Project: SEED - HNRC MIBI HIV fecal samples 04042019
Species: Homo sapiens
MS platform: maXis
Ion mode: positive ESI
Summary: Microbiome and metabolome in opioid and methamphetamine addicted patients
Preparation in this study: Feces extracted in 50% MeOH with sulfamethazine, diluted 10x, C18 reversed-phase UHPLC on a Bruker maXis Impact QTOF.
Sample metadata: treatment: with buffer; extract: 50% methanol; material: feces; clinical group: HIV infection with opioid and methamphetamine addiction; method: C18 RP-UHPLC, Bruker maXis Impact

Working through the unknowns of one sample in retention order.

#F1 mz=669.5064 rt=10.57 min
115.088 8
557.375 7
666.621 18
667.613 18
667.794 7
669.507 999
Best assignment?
Reads as inorganic or metal-containing ion. This scan alone may not settle the call. Estimated probability 0.77.

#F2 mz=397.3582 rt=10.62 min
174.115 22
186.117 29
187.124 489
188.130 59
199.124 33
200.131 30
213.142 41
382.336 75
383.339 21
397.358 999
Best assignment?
Tentative formulas, best first: C27H45N2+ (score 0.67, explains 61%). If right, neutral C27H44N2, [M+H]+. Assuming C27H45N2+: assigned ions: 199.124 C13H15N2+, 187.124 C12H15N2+.

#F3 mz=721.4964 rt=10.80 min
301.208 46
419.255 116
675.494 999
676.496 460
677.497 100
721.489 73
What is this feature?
Tentative formulas, best first: C47H65N2O4+ (score 0.14, explains 92%). Neutral losses: CH2O2 to 675.494.

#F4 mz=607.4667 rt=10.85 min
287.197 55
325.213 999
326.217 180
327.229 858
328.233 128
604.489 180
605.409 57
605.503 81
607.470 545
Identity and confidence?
Best ion formula, uncertain: C38H64NaO4+. This scan alone may not settle the call.

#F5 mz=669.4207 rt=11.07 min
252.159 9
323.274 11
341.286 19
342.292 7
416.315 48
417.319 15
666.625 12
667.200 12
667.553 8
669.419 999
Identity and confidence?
Best ion formula, uncertain: C34H62NaO11+. Another ion of the same compound would help confirm this. Estimated probability 0.71.

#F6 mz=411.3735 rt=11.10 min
173.108 120 C11H13N2+
186.117 70 C12H14N2+•
187.124 485 C12H15N2+
188.127 65
201.138 41
314.290 39
396.353 70 C27H44N2+•
411.375 999 precursor
What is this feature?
Best ion formula, uncertain: C28H47N2+. This scan alone may not settle the call. Estimated probability 0.79.

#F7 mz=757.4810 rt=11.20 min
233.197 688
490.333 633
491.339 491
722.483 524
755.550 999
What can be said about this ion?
Best ion formula, uncertain: C39H70N2O10P+. This scan alone may not settle the call.

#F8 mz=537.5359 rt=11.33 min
281.296 174 C18H37N2+
282.280 999 C18H36NO+
283.284 231
299.307 214 C18H39N2O+
300.312 58
What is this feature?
Tentatively N-[2-(hexadecanoylamino)ethyl]hexadecanamide, CCCCCCCCCCCCCCCC(=O)NCCNC(=O)CCCCCCCCCCCCCCC or a related isomer (C34H68N2O2, [M+H]+). Estimated probability 0.68.
Structure candidates for C34H68N2O2 [M+H]+, most likely first: N-[2-(hexadecanoylamino)ethyl]hexadecanamide, CCCCCCCCCCCCCCCC(=O)NCCNC(=O)CCCCCCCCCCCCCCC 0.68; something else 0.32

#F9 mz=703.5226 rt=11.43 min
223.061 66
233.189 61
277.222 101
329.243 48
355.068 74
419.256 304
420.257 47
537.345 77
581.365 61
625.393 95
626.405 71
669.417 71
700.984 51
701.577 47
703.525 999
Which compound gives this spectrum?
Best ion formula, uncertain: C39H72N2NaO7+. This scan alone may not settle the call.

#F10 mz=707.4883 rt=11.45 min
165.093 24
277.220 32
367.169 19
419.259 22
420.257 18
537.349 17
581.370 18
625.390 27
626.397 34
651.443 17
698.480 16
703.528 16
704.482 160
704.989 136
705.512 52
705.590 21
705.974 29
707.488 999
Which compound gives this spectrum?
Best ion formula, uncertain: C45H71O2S2+. This scan alone may not settle the call.

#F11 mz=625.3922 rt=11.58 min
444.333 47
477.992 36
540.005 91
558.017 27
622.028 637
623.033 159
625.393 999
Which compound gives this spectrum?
The ion is C32H58NaO10+. Another ion of the same compound would help confirm this.

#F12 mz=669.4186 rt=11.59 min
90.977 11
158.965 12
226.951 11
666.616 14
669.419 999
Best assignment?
Best ion formula, uncertain: C34H62NaO11+. Another ion of the same compound would help confirm this.

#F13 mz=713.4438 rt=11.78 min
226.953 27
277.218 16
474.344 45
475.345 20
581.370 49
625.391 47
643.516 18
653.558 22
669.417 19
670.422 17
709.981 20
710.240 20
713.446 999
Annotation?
Best ion formula, uncertain: C36H66NaO12+. Another ion of the same compound would help confirm this.

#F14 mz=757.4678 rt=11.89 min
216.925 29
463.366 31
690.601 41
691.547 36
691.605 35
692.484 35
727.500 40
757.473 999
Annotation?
Best ion formula, uncertain: C38H70NaO13+. Another ion of the same compound would help confirm this.

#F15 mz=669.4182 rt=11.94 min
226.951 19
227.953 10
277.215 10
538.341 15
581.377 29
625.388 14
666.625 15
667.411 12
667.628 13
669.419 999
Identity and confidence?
Best ion formula, uncertain: C34H62NaO11+. Another ion of the same compound would help confirm this.

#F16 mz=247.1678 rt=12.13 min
83.063 68
107.063 81
124.089 999 C6H10N3+
125.091 80
148.089 269 C8H10N3+ loss of C4H9N3
165.114 101 C8H13N4+ loss of C4H6N2
What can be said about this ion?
Best ion formula, uncertain: C12H19N6+. Estimated probability 0.74.

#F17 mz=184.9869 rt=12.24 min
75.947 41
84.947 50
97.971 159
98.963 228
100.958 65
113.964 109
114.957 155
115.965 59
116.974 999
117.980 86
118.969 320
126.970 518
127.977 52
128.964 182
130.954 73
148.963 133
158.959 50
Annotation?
Reads as inorganic or metal-containing ion. Estimated probability 0.80.

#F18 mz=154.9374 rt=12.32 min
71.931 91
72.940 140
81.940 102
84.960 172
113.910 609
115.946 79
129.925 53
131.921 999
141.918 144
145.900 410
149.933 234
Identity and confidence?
Reads as inorganic or metal-containing ion. Estimated probability 0.80.

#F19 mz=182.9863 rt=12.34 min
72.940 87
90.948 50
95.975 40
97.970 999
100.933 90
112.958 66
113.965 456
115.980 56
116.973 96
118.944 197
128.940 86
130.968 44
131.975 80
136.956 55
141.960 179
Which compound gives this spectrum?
Reads as inorganic or metal-containing ion. Estimated probability 0.80.

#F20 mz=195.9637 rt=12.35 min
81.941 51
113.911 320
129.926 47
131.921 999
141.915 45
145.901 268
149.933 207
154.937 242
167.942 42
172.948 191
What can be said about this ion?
Reads as inorganic or metal-containing ion. Estimated probability 0.80.
